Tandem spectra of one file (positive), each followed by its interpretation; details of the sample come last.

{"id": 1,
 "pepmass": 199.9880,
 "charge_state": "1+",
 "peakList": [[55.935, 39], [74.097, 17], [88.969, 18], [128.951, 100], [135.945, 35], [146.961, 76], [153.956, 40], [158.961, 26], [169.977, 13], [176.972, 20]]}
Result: Likely inorganic or metal-containing ion. (p = 0.80). Retention 9.4 min.

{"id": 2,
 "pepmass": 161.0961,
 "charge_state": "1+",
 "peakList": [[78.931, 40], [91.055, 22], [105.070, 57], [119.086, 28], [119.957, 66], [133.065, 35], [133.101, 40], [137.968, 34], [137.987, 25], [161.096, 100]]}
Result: The ion is C11H13O+. This scan alone may not settle the call. Retention 9.4 min.

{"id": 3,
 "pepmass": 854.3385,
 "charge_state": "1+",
 "peakList": [[91.055, 6, "C7H7+"], [95.050, 5, "C6H7O+"], [105.034, 100, "C7H5O+"], [105.070, 5, "C8H9+"], [118.065, 6, "C8H8N+"], [121.065, 5, "C8H9O+"], [122.060, 31, "C7H8NO+"], [133.065, 5, "C9H9O+"], [240.102, 12, "C15H14NO2+"], [286.107, 5, "C16H16NO4+"]]}
Result: Tentatively Paclitaxel, CC(=O)OC1C(=O)C2(C)C(O)CC3OCC3(OC(C)=O)C2C(OC(=O)c2ccccc2)C2(O)CC(OC(=O)C(O)C(NC(=O)c3ccccc3)c3ccccc3)C(C)=C1C2(C)C (C47H51NO14, [M+H]+). (p = 0.53). Retention 9.4 min.
Chance of each structure for C47H51NO14 [M+H]+: 53% Paclitaxel, CC(=O)OC1C(=O)C2(C)C(O)CC3OCC3(OC(C)=O)C2C(OC(=O)c2ccccc2)C2(O)CC(OC(=O)C(O)C(NC(=O)c3ccccc3)c3ccccc3)C(C)=C1C2(C)C; 5% CC(=O)OC1C(=O)C2(C)C(O)CC3OCC3(OC(=O)c3ccccc3)C2C(OC(C)=O)C2(O)CC(OC(=O)C(O)C(NC(=O)c3ccccc3)c3ccccc3)C(C)=C1C2(C)C; 42% not listed

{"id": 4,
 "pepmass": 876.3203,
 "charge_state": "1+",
 "peakList": [[105.034, 39, "C7H5O+"], [144.042, 6, "C7H7NNaO+"], [149.096, 5, "C10H13O+"], [216.971, 8], [216.974, 8], [308.089, 100, "C16H15NNaO4+"], [409.162, 7, "C22H26NaO6+"], [469.184, 6, "C24H30NaO8+"], [531.199, 31, "C29H32NaO8+"], [591.220, 11, "C31H36NaO10+"]]}
Result: Tentatively Paclitaxel, CC(=O)OC1C(=O)C2(C)C(O)CC3OCC3(OC(C)=O)C2C(OC(=O)c2ccccc2)C2(O)CC(OC(=O)C(O)C(NC(=O)c3ccccc3)c3ccccc3)C(C)=C1C2(C)C (C47H51NO14, [M+Na]+). (p = 0.55). Retention 9.4 min.
Chance of each structure for C47H51NO14 [M+Na]+: 55% Paclitaxel, CC(=O)OC1C(=O)C2(C)C(O)CC3OCC3(OC(C)=O)C2C(OC(=O)c2ccccc2)C2(O)CC(OC(=O)C(O)C(NC(=O)c3ccccc3)c3ccccc3)C(C)=C1C2(C)C; 5% CC(=O)OC1C(=O)C2(C)C(O)CC3OCC3(OC(=O)c3ccccc3)C2C(OC(C)=O)C2(O)CC(OC(=O)C(O)C(NC(=O)c3ccccc3)c3ccccc3)C(C)=C1C2(C)C; 4% CC(=O)OC1C(=O)C2(C)C(O)CC(OC(C)=O)C3(CO3)C2C(OC(=O)c2ccccc2)C2(O)CC(OC(=O)C(O)C(NC(=O)c3ccccc3)c3ccccc3)C(C)=C1C2(C)C; 36% not listed

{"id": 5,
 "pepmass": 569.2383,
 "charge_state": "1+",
 "peakList": [[93.070, 16, "C7H9+"], [105.034, 100, "C7H5O+"], [105.070, 16, "C8H9+"], [121.065, 17, "C8H9O+"], [123.081, 12, "C8H11O+"], [133.065, 26, "C9H9O+"], [149.060, 12, "C9H9O2+"], [151.075, 12, "C9H11O2+"], [224.283, 13], [309.149, 13, "C20H21O3+"]]}
Result: The ion is C31H37O10+. (p = 1.00). Retention 9.4 min.
Chance of each structure: 30% Baccatin III, CC(=O)OC1C(=O)C2(C)C(O)CC3OCC3(OC(C)=O)C2C(OC(=O)c2ccccc2)C2(O)CC(O)C(C)=C1C2(C)C as [M+H-H2O]+; 15% CC(=O)OC1C(=O)C2(C)C=CC3OCC3(OC(C)=O)C2C(OC(=O)c2ccccc2)C2(O)CC(O)C(C)=C1C2(C)C as [M+H]+; 7% CC(=O)OC12COC1C=CC1(C)C3OC(C=O)OC3C3=C(C)C(O)CC(O)(C(OC(=O)c4ccccc4)C12)C3(C)C as [M+H]+; 48% not listed

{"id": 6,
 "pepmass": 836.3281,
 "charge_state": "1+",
 "peakList": [[105.034, 100, "C7H5O+"], [118.087, 38, "C5H12NO2+"], [122.060, 24, "C7H8NO+"], [133.101, 6, "C10H13+"], [240.102, 17, "C15H14NO2+"], [263.143, 12, "C19H19O+"], [303.330, 32], [309.149, 9, "C20H21O3+"], [395.108, 6, "C29H15O2+"], [599.019, 6]]}
Result: Likely formula C47H49NO13 ([M+H]+, ion C47H50NO13+). Class: Prenol lipids. (p = 0.85). Retention 9.5 min.
Chance of each structure: 19% Paclitaxel, CC(=O)OC1C(=O)C2(C)C(O)CC3OCC3(OC(C)=O)C2C(OC(=O)c2ccccc2)C2(O)CC(OC(=O)C(O)C(NC(=O)c3ccccc3)c3ccccc3)C(C)=C1C2(C)C as [M+H-H2O]+; 5% CC(=O)OC1C(=O)C2(C)C(O)CC3OCC3(OC(C)=O)C2C(OC(=O)c2ccccc2)C2(O)CC(OC(=O)C(OC(=O)c3ccccc3)C(N)c3ccccc3)C(C)=C1C2(C)C as [M+H-H2O]+; 3% C=C(C)C12CC(OC(=O)C(O)C(NC(=O)c3ccccc3)c3ccccc3)C(C)=C1C(OC(C)=O)C(=O)C1(C)C(O)CC3OCC3(OC(C)=O)C1C2OC(=O)c1ccccc1 as [M+H]+; 73% not listed

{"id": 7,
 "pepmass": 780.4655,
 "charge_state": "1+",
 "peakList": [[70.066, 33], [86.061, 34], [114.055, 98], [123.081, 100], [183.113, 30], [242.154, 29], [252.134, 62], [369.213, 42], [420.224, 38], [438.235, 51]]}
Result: Fragments with one fitting formula: 123.081 C8H11O+, 114.055 C5H8NO2+, 86.061 C4H8NO+. No confident formula. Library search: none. Retention 9.6 min.

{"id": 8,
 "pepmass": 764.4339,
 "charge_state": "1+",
 "peakList": [[84.081, 20, "C5H10N+"], [86.061, 18, "C4H8NO+"], [93.070, 15, "C7H9+"], [114.055, 56, "C5H8NO2+"], [121.065, 100, "C8H9O+"], [130.086, 14, "C6H12NO2+"], [183.113, 15, "C9H15N2O2+"], [252.134, 41, "C12H18N3O3+"], [434.240, 21, "C21H32N5O5+"], [452.250, 22, "C21H34N5O6+"]]}
Result: Ion formula probably C40H58N7O8+. (p = 0.56). Retention 9.6 min.

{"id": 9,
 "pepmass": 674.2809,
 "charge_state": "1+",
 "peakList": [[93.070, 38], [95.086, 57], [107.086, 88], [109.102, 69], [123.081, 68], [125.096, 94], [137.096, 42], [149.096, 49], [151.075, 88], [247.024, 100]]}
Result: Candidate ion formulas, none certain: C34H44NO13+, score 0.56. Under C34H44NO13+: assigned ions: 247.024 C12H7O6+, 151.075 C9H11O2+, 149.096 C10H13O+, 137.096 C9H13O+, 125.096 C8H13O+, 123.081 C8H11O+, 109.102 C8H13+, 107.086 C8H11+, 95.086 C7H11+, 93.070 C7H9+. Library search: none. Retention 9.6 min.

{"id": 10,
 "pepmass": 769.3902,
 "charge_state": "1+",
 "peakList": [[74.097, 12, "C4H12N+"], [123.081, 12, "C8H11O+"], [151.075, 19, "C9H11O2+"], [294.142, 16], [363.164, 14], [407.227, 12], [476.248, 11], [500.216, 24, "C26H32N2O8+•"], [656.305, 40, "C35H46NO11+"], [769.390, 100, "C41H57N2O12+ precursor"]]}
Result: [M+H]+ of C41H56N2O12; a weak lead is CCCNCc1c2c(O)c3c(O)c(C)c4c(c3c1O)C(=O)C(C)(OC=CC(OC)C(C)C(OC(C)=O)C(C)C(O)C(C)C(O)C(C)C=CC=C(C)C(=O)N2)O4 or something close to it. This scan alone may not settle the call. (p = 0.51). Retention 9.6 min.
Chance of each structure for C41H56N2O12 [M+H]+: 21% CCN(CC)C(=O)COc1cc2c(O)c3c(O)c(C)c4c(c13)C(=O)C(C)(OC=CC(OC)C(C)C(O)C(C)C(O)C(C)C(O)C(C)C=CC=C(C)C(=O)N2)O4; 5% CCCNCc1c2c(O)c3c(O)c(C)c4c(c3c1O)C(=O)C(C)(OC=CC(OC)C(C)C(OC(C)=O)C(C)C(O)C(C)C(O)C(C)C=CC=C(C)C(=O)N2)O4; 74% not listed

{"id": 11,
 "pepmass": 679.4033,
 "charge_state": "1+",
 "peakList": [[429.261, 5, "C24H38NaO5+"], [447.272, 49, "C24H40NaO6+"], [465.282, 6, "C24H42NaO7+"], [487.303, 22, "C27H44NaO6+"], [527.334, 4, "C30H48NaO6+"], [567.365, 16], [585.376, 7, "C33H54NaO7+ (loss of C2H6O4)"], [643.382, 6], [661.392, 29, "C35H58NaO10+ (loss of H2O)"], [679.403, 100, "C35H60NaO11+ precursor"]]}
Result: [M+Na]+ of C35H60O11; a weak lead is Monensin B, COC(C(C)C(=O)O)C(C)C1OC2(CCC(C)(C3CCC(C)(C4OC(C5OC(O)(CO)C(C)CC5C)CC4C)O3)O2)CC(O)C1C or something close to it. Class: Fatty Acyls. (p = 0.52). Retention 9.7 min.
Chance of each structure for C35H60O11 [M+Na]+: 26% Monensin B, COC(C(C)C(=O)O)C(C)C1OC2(CCC(C)(C3CCC(C)(C4OC(C5OC(O)(CO)C(C)CC5C)CC4C)O3)O2)CC(O)C1C; 74% not listed

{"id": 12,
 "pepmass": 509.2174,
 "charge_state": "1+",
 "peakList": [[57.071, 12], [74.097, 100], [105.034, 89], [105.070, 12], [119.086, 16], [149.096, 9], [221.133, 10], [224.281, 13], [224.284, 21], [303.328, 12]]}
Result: The ion is C29H33O8+. This scan alone may not settle the call. Much of the strong signal is not assigned to this ion. Retention 9.7 min.

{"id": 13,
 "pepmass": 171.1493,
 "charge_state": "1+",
 "peakList": [[53.940, 3], [55.055, 9, "C4H7+"], [72.045, 87, "C3H6NO+ (loss of C6H13N)"], [83.086, 24, "C6H11+ (loss of C3H8N2O)"], [89.071, 100, "C3H9N2O+ (loss of C6H10)"], [100.113, 10, "C6H14N+ (loss of C3H5NO)"], [126.956, 3], [144.966, 3], [148.977, 9], [171.149, 95, "C9H19N2O+ precursor"]]}
Result: Likely formula C9H18N2O ([M+H]+, ion C9H19N2O+). (p = 0.89). Retention 9.8 min.
Chance of each structure for C9H18N2O [M+H]+: 15% 3-Cyclohexyl-1,1-dimethylurea, CN(C)C(=O)NC1CCCCC1; 85% not listed

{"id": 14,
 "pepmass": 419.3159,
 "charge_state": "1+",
 "peakList": [[57.071, 40, "C4H9+"], [67.055, 5, "C5H7+"], [71.086, 100, "C5H11+"], [74.097, 4], [85.102, 50, "C6H13+"], [95.050, 5, "C6H7O+"], [133.101, 4, "C10H13+"], [149.023, 87, "C8H5O3+"], [224.279, 11], [303.329, 5]]}
Result: Likely formula C26H42O4 ([M+H]+, ion C26H43O4+). Class: Benzene and substituted derivatives. (p = 0.95). Retention 9.8 min.
Chance of each structure for C26H42O4 [M+H]+: 30% Diisononyl phthalate, CC(C)CCCCCCOC(=O)c1ccccc1C(=O)OCCCCCCC(C)C; 5% Bis(3,5,5-trimethylhexyl) phthalate, CC(CCOC(=O)c1ccccc1C(=O)OCCC(C)CC(C)(C)C)CC(C)(C)C; 3% bis(2,4-dimethylheptyl) benzene-1,2-dicarboxylate, CCCC(C)CC(C)COC(=O)c1ccccc1C(=O)OCC(C)CC(C)CCC; 62% not listed

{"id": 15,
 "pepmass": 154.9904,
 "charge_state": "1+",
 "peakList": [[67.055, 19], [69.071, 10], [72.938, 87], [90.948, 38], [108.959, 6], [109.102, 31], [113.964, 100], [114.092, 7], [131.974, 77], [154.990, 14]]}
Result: Likely iron adduct ion: FeC4H7N2O+. (p = 0.95). Retention 9.8 min.

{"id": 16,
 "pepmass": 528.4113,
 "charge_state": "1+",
 "peakList": [[57.071, 15, "C4H9+"], [71.086, 23, "C5H11+"], [73.065, 7, "C4H9O+"], [74.097, 4], [85.102, 25, "C6H13+"], [87.045, 4], [89.060, 100, "C4H9O2+"], [117.091, 4, "C6H13O2+"], [133.086, 34, "C6H13O3+"], [177.112, 9, "C8H17O4+"]]}
Result: [M+NH4]+ of C26H54O9; probably CCCCCCCCCCOCCOCCOCCOCCOCCOCCOCCOCCO or a near isomer. (p = 0.70). Retention 9.9 min.
Chance of each structure for C26H54O9 [M+NH4]+: 70% CCCCCCCCCCOCCOCCOCCOCCOCCOCCOCCOCCO; 30% not listed

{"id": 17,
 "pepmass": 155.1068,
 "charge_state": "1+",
 "peakList": [[55.055, 14, "C4H7+"], [67.055, 48, "C5H7+ (loss of C4H8O2)"], [69.071, 34, "C5H9+ (loss of C4H6O2)"], [71.050, 10, "C4H7O+ (loss of C5H8O)"], [72.938, 21], [81.070, 12, "C6H9+ (loss of C3H6O2)"], [109.102, 100, "C8H13+ (loss of CH2O2)"], [113.964, 26], [131.974, 17], [155.107, 31, "C9H15O2+ precursor"]]}
Result: Likely formula C9H14O2 ([M+H]+, ion C9H15O2+). (p = 0.89). Retention 9.9 min.

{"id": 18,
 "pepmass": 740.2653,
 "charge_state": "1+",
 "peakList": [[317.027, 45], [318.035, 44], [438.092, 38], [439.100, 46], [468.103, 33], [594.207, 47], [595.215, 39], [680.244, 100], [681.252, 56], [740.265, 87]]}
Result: Neutral losses: C2H4O2 to 680.244, C6H10O4 to 594.207. No confident formula. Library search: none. Retention 10.0 min.

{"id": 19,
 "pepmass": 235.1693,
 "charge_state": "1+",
 "peakList": [[57.071, 33, "C4H9+"], [81.070, 2, "C6H9+"], [95.086, 2, "C7H11+"], [109.102, 2, "C8H13+"], [119.086, 2, "C9H11+"], [121.101, 2, "C9H13+"], [123.044, 2, "C7H7O2+"], [179.107, 33, "C11H15O2+ (loss of C4H8)"], [224.274, 2], [235.169, 100, "C15H23O2+ precursor"]]}
Result: Tentatively 3,5-Ditert-butyl-4-hydroxybenzaldehyde, CC(C)(C)c1cc(C=O)cc(C(C)(C)C)c1O (C15H22O2, [M+H]+). (p = 0.57). Retention 10.0 min.
Chance of each structure for C15H22O2 [M+H]+: 57% 3,5-Ditert-butyl-4-hydroxybenzaldehyde, CC(C)(C)c1cc(C=O)cc(C(C)(C)C)c1O; 6% 3,5-Di-tert-butylsalicylaldehyde, CC(C)(C)c1cc(C=O)c(O)c(C(C)(C)C)c1; 37% not listed

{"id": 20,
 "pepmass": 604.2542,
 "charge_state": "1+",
 "peakList": [[93.070, 40, "C7H9+"], [95.086, 88, "C7H11+"], [107.086, 66, "C8H11+"], [109.065, 34, "C7H9O+"], [109.102, 28, "C8H13+"], [111.081, 44, "C7H11O+"], [123.081, 96, "C8H11O+"], [135.081, 32, "C9H11O+"], [151.075, 100, "C9H11O2+"], [303.326, 46]]}
Result: Ion formula probably C34H38NO9+. (p = 0.59). Retention 10.0 min.
Chance of each structure for C34H41NO11 [M+H-2H2O]+: 10% Demethyl-desacetyl-rifamycin S, CC1=CC=CC(C)C(O)C(C)C(O)C(C)C(O)C(C)C(O)C=COC2(C)Oc3c(C)c(O)c4c(c3C2=O)C(=O)C=C(NC1=O)C4=O; 90% not listed

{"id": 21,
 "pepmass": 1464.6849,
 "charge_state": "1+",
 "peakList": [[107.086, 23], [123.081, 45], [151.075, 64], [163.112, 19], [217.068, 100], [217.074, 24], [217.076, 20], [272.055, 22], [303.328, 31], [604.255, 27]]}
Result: Fragments with one fitting formula: 163.112 C11H15O+, 151.075 C9H11O2+, 123.081 C8H11O+, 107.086 C8H11+. No confident formula. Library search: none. Retention 10.0 min.

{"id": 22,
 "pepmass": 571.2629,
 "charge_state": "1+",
 "peakList": [[81.070, 5, "C6H9+"], [124.037, 30, "C4H7NNaO2+"], [183.138, 10, "C11H19O2+"], [186.016, 100, "C8H5NNaO3+"], [205.120, 6, "C11H18NaO2+"], [287.064, 11, "C12H12N2NaO5+"], [303.327, 22], [307.188, 23, "C16H28NaO4+"], [408.236, 71, "C20H35NNaO6+"], [571.262, 5, "C28H40N2NaO9+ precursor"]]}
Result: Tentatively Antimycin A, CCCCCCC1C(=O)OC(C)C(NC(=O)c2cccc(NC=O)c2O)C(=O)OC(C)C1OC(=O)CC(C)C (C28H40N2O9, [M+Na]+). Class: Benzene and substituted derivatives. (p = 0.62). Retention 10.0 min.
Chance of each structure for C28H40N2O9 [M+Na]+: 62% Antimycin A, CCCCCCC1C(=O)OC(C)C(NC(=O)c2cccc(NC=O)c2O)C(=O)OC(C)C1OC(=O)CC(C)C; 14% Antimycin A1a, CCCCCCC1C(=O)OC(C)C(NC(=O)c2cccc(NC=O)c2O)C(=O)OC(C)C1OC(=O)C(C)CC; 3% CCCCCCC1C(=O)OC(C)C(NC(=O)c2cccc(NC=O)c2O)C(=O)OC(C)C1C(C)(CC)C(=O)O; 21% not listed

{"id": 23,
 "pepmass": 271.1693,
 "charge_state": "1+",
 "peakList": [[57.071, 4, "C4H9+"], [69.071, 3, "C5H9+"], [81.070, 3, "C6H9+"], [95.086, 2, "C7H11+"], [107.086, 2, "C8H11+"], [113.096, 4, "C7H13O+"], [123.117, 3, "C9H15+"], [135.003, 3], [256.146, 4, "C17H20O2+•"], [271.169, 100, "C18H23O2+ precursor"]]}
Result: Ion formula probably C18H23O2+. (p = 0.58). Retention 10.0 min.

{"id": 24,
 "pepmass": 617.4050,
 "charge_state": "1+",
 "peakList": [[85.029, 20, "C4H5O2+"], [107.086, 66, "C8H11+"], [111.081, 18, "C7H11O+"], [117.055, 18, "C5H9O3+"], [123.081, 27, "C8H11O+"], [125.096, 100, "C8H13O+"], [133.101, 26, "C10H13+"], [139.112, 22, "C9H15O+"], [149.096, 83, "C10H13O+"], [161.096, 29, "C11H13O+"]]}
Result: Ion formula probably C36H57O8+. (p = 0.58). Retention 10.0 min.

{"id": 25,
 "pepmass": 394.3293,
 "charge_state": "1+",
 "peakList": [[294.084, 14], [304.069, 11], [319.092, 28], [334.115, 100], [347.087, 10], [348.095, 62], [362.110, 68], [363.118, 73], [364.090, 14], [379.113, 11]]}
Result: The ion is C22H45NNaO3+. This ion alone may not settle the call. Much of the strong signal is not assigned to this ion. Retention 10.1 min.

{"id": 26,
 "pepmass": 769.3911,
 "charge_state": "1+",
 "peakList": [[74.097, 77, "C4H12N+"], [95.086, 49, "C7H11+"], [107.086, 36, "C8H11+"], [109.065, 34, "C7H9O+"], [111.081, 39, "C7H11O+"], [123.081, 54, "C8H11O+"], [151.075, 100, "C9H11O2+"], [163.112, 31, "C11H15O+"], [179.107, 29, "C11H15O2+"], [272.055, 34, "C14H10NO5+"]]}
Result: [M+H]+ of C41H56N2O12; a weak lead is CCCNCc1c2c(O)c3c(O)c(C)c4c(c3c1O)C(=O)C(C)(OC=CC(OC)C(C)C(OC(C)=O)C(C)C(O)C(C)C(O)C(C)C=CC=C(C)C(=O)N2)O4 or something close to it. (p = 0.52). Retention 10.1 min.
Chance of each structure for C41H56N2O12 [M+H]+: 29% CCN(CC)C(=O)COc1cc2c(O)c3c(O)c(C)c4c(c13)C(=O)C(C)(OC=CC(OC)C(C)C(O)C(C)C(O)C(C)C(O)C(C)C=CC=C(C)C(=O)N2)O4; 7% CCCNCc1c2c(O)c3c(O)c(C)c4c(c3c1O)C(=O)C(C)(OC=CC(OC)C(C)C(OC(C)=O)C(C)C(O)C(C)C(O)C(C)C=CC=C(C)C(=O)N2)O4; 64% not listed

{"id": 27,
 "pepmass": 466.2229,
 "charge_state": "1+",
 "peakList": [[57.071, 8, "C4H9+"], [74.097, 100, "C4H12N+"], [89.060, 10], [242.237, 8], [303.326, 35], [303.331, 19], [333.112, 18, "C21H17O4+"], [361.107, 19], [362.115, 19, "C22H18O5+•"], [393.133, 79, "C23H21O6+ (loss of C4H11N)"]]}
Result: Likely formula C27H31NO6 ([M+H]+, ion C27H32NO6+). This scan alone may not settle the call. (p = 0.83). Retention 10.1 min.

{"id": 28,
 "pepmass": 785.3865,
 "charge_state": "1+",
 "peakList": [[74.097, 100, "C4H12N+"], [95.050, 25, "C6H7O+"], [95.086, 44, "C7H11+"], [107.086, 41, "C8H11+"], [109.065, 30, "C7H9O+"], [123.081, 61, "C8H11O+"], [151.075, 88, "C9H11O2+"], [161.096, 25, "C11H13O+"], [163.112, 56, "C11H15O+"], [179.107, 65, "C11H15O2+"]]}
Result: [M+H]+ of C41H56N2O13; a weak lead is COC1C=COC2(C)Oc3c(C)c(O)c4c(O)c(c(CN(C)CCO)c(O)c4c3C2=O)NC(=O)C(C)=CC=CC(C)C(O)C(C)C(O)C(C)C(OC(C)=O)C1C or something close to it. (p = 0.51). Retention 10.1 min.

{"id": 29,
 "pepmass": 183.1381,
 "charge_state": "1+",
 "peakList": [[55.055, 15, "C4H7+"], [67.055, 17, "C5H7+"], [69.071, 34, "C5H9+"], [81.070, 100, "C6H9+"], [95.086, 86, "C7H11+ (loss of C4H8O2)"], [113.964, 26], [118.968, 18], [131.974, 11], [137.133, 32, "C10H17+ (loss of CH2O2)"], [183.138, 21, "C11H19O2+ precursor"]]}
Result: Likely formula C11H18O2 ([M+H]+, ion C11H19O2+). (p = 0.84). Retention 10.2 min.

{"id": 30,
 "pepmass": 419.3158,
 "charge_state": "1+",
 "peakList": [[57.071, 62, "C4H9+"], [71.086, 100, "C5H11+"], [85.102, 44, "C6H13+"], [149.023, 85, "C8H5O3+"], [220.051, 16], [220.055, 7], [220.057, 6], [220.059, 4], [303.329, 8], [419.313, 5, "C26H43O4+ precursor"]]}
Result: Likely formula C26H42O4 ([M+H]+, ion C26H43O4+). Class: Benzene and substituted derivatives. (p = 0.94). Retention 10.3 min.
Chance of each structure for C26H42O4 [M+H]+: 30% Diisononyl phthalate, CC(C)CCCCCCOC(=O)c1ccccc1C(=O)OCCCCCCC(C)C; 5% Bis(3,5,5-trimethylhexyl) phthalate, CC(CCOC(=O)c1ccccc1C(=O)OCCC(C)CC(C)(C)C)CC(C)(C)C; 3% bis(2,4-dimethylheptyl) benzene-1,2-dicarboxylate, CCCC(C)CC(C)COC(=O)c1ccccc1C(=O)OCC(C)CC(C)CCC; 62% not listed

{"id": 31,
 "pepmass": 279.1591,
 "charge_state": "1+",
 "peakList": [[57.071, 11, "C4H9+"], [67.055, 8, "C5H7+"], [81.070, 7, "C6H9+"], [95.086, 8, "C7H11+"], [109.102, 5, "C8H13+"], [123.117, 3], [149.023, 100, "C8H5O3+"], [169.122, 3], [201.046, 3], [219.057, 6]]}
Result: [M+H]+ of C16H22O4; a weak lead is Dibutyl phthalate, CCCCOC(=O)c1ccccc1C(=O)OCCCC or something close to it. Class: Benzene and substituted derivatives. (p = 0.65). Retention 10.3 min.
Chance of each structure for C16H22O4 [M+H]+: 65% Dibutyl phthalate, CCCCOC(=O)c1ccccc1C(=O)OCCCC; 8% Diisobutyl phthalate, CC(C)COC(=O)c1ccccc1C(=O)OCC(C)C; 27% not listed

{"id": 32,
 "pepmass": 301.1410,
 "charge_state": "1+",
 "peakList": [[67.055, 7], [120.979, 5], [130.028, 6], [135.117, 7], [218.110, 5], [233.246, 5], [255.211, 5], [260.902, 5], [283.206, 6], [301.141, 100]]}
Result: The ion is C16H22NaO4+. This scan alone may not settle the call. Retention 10.3 min.

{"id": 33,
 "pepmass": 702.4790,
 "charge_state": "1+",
 "peakList": [[90.977, 70], [107.086, 43, "C8H11+"], [121.065, 16, "C8H9O+"], [125.096, 100, "C8H13O+"], [149.096, 34, "C10H13O+"], [158.964, 35], [226.952, 73], [261.185, 31, "C17H25O2+"], [279.195, 29, "C17H27O3+"], [303.326, 29]]}
Result: Likely formula C37H64O11 ([M+NH4]+, ion C37H68NO11+). (p = 0.74). Retention 10.3 min.
Chance of each structure for C37H64O11 [M+NH4]+: 19% CCC1(C2OC(C3OC(O)(CO)C(C)CC3C)CC2C)CCC(C2(C)CCC3(CC(O)C(C)C(C(C)C(OC)C(C)C(=O)OC)O3)O2)O1; 9% CCC1(C2OC(C3OC(O)(CO)C(C)CC3C)CC2C)CCC(C2(C)CCC3(CC(OC)C(C)C(C(C)C(OC)C(C)C(=O)O)O3)O2)O1; 6% CCC1(C2OC(C3OC(O)(CO)C(C)CC3C)CC2C)CCC(C2(C)CCC3(CC(O)C(C)C(C(C)C(CCCC(=O)O)OC)O3)O2)O1; 5% CCC1(C2OC(C3OC(CO)(OC)C(C)CC3C)CC2C)CCC(C2(C)CCC3(CC(O)C(C)C(C(C)C(OC)C(C)C(=O)O)O3)O2)O1; 5% CCC1(C2CCC(CC)(C3OC(C4OC(O)(CO)C(C)CC4C)CC3C)O2)CCC2(CC(O)C(C)C(C(C)C(OC)C(C)C(=O)O)O2)O1; 56% not listed

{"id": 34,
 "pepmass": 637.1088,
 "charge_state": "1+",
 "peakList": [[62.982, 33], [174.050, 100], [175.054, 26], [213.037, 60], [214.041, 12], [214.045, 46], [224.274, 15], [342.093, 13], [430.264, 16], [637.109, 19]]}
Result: No confident formula. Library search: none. Retention 10.3 min.

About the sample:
Mass spectrometer: Q Exactive HF
Preparation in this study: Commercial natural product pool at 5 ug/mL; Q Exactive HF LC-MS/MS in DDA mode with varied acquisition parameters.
Material: commercial natural products pool
Method: DDA, MS2 resolution 120K
Dose: 5 ug/mL
Dataset: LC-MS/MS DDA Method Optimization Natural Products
Keywords: Natural compounds, Parameters, DDA
